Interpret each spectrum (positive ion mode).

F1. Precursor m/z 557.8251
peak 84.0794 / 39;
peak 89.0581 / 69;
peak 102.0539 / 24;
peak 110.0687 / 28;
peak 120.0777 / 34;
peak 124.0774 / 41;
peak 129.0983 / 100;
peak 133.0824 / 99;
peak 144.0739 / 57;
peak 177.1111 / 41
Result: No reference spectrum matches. No formula scored well. Fragments with one fitting formula: 102.0539 C4H8NO2+, 89.0581 C4H9O2+, 84.0794 C5H10N+. Commonly read as 89.0581 (polyethylene glycol unit), 84.0794 (lysine or pipecolate immonium), though other structures fit. Observed at 236 s.

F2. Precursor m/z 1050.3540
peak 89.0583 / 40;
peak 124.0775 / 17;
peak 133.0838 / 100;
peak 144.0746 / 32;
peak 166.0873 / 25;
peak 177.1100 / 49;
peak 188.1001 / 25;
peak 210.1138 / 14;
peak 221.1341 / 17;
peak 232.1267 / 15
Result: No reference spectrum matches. No formula scored well. Fragments with one fitting formula: 144.0746 C5H10N3O2+, 89.0583 C4H9O2+. Commonly read as 89.0583 (polyethylene glycol unit), though other structures fit. Observed at 296 s.

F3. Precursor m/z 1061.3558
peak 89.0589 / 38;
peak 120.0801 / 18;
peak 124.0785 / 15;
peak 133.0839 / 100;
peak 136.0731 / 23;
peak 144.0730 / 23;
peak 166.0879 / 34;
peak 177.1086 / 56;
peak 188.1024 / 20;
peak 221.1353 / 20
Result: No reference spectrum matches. No formula scored well. Fragments with one fitting formula: 89.0589 C4H9O2+. Commonly read as 89.0589 (polyethylene glycol unit), though other structures fit. Observed at 297 s.

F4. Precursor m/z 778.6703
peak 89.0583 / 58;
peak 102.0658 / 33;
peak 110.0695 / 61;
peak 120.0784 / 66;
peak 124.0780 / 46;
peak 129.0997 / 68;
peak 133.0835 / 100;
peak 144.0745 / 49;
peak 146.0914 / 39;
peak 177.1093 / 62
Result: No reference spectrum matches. No formula scored well. Fragments with one fitting formula: 89.0583 C4H9O2+. Commonly read as 89.0583 (polyethylene glycol unit), though other structures fit. Observed at 298 s.

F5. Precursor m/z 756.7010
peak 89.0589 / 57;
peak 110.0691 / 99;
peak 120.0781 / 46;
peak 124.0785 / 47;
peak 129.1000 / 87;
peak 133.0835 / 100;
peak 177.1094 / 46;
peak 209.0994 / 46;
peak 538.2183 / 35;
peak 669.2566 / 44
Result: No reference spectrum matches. No formula scored well. Fragments with one fitting formula: 89.0589 C4H9O2+. Commonly read as 89.0589 (polyethylene glycol unit), though other structures fit. Observed at 299 s.

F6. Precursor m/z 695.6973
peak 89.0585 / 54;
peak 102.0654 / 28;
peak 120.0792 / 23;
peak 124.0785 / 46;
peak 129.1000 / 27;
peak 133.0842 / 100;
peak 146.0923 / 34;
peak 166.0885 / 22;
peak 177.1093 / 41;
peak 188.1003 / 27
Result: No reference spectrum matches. No formula scored well. Fragments with one fitting formula: 89.0585 C4H9O2+. Commonly read as 89.0585 (polyethylene glycol unit), though other structures fit. Observed at 301 s.

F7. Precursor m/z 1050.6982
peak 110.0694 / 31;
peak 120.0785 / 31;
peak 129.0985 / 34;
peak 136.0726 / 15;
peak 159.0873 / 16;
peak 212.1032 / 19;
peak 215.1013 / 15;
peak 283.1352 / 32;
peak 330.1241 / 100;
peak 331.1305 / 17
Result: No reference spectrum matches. No formula scored well. Observed at 302 s.

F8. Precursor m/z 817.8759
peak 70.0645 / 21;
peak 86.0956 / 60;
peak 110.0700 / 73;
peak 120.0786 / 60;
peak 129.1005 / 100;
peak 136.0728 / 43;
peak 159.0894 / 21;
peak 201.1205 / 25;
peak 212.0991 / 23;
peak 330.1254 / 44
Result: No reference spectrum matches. No formula scored well. Fragments with one fitting formula: 86.0956 C5H12N+, 70.0645 C4H8N+. Commonly read as 86.0956 (leucine or isoleucine immonium), 70.0645 (proline immonium), though other structures fit. Observed at 305 s.

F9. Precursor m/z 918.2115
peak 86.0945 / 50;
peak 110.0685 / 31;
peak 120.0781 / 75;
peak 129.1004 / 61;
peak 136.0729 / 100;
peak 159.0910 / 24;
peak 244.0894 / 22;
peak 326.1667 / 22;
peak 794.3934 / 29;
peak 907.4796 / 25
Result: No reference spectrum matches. No formula scored well. Fragments with one fitting formula: 86.0945 C5H12N+. Commonly read as 86.0945 (leucine or isoleucine immonium), though other structures fit. Observed at 310 s.

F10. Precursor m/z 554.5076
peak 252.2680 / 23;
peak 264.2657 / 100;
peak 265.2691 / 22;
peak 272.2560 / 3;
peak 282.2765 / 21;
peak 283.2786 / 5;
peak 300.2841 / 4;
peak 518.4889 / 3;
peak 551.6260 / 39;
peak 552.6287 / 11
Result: Likely formula C34H67NO4 ([M+H]+, ion C34H68NO4+). This scan alone may not settle the call. (p = 0.78). Observed at 555 s.
Assigned peaks: m/z 252.2680 C17H34N+; m/z 264.2657 C18H34N+; m/z 282.2765 C18H36NO+

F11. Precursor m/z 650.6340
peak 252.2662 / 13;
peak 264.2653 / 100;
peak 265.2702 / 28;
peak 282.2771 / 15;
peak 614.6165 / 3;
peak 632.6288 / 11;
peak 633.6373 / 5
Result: Probably Cer 42:1;O2, C42H83NO3, as [M+H]+. (p = 0.72). Observed at 662 s.
Assigned peaks: m/z 252.2662 C17H34N+; m/z 264.2653 C18H34N+; m/z 282.2771 C18H36NO+; m/z 632.6288 C42H82NO2+ loss of H2O

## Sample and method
Sample origin: Homo sapiens
Instrument: impact
Sample: material: intestinal biopsy; clinical group: inflammatory bowel disease
